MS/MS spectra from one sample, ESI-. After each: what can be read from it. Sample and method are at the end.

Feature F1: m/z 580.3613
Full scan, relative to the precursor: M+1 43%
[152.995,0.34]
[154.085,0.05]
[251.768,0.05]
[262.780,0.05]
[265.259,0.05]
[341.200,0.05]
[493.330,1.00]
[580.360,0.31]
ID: Likely the lipid LPS 22:0 (C28H56NO9P, [M-H]-). Confidence 0.74. Elutes at 519 s. Collision energy 21.5.
Fragment ions: 580.360 C28H55NO9P- (precursor); 493.330 C25H50O7P- loss of C3H5NO2; 152.995 C3H6O5P-

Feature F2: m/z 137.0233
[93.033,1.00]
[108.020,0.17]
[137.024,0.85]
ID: Reads as inorganic or metal-containing ion. A better scan would help confirm this. Confidence 0.78. The spectrum may be mixed. Elutes at 519 s. Collision energy 21.5.

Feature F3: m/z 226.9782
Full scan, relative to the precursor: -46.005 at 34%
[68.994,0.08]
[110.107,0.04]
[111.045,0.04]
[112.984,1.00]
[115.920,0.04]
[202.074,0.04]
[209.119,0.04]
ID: Reads as inorganic or metal-containing ion. A better scan would help confirm this. Confidence 0.78. Elutes at 520 s. Collision energy 21.5.

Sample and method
Species: Solanum lycopersicum
Acquired on: Thermo Q Exactive Plus Orbitrap
Study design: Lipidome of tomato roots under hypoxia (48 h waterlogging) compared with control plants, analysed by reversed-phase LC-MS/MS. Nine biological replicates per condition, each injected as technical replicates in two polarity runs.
Run details: material: roots; strain: Moneymaker; treatment: hypoxia (48 h waterlogging); method: C30 reversed phase, negative mode; extract: isopropanol/chloroform/methanol lipid extraction
Project: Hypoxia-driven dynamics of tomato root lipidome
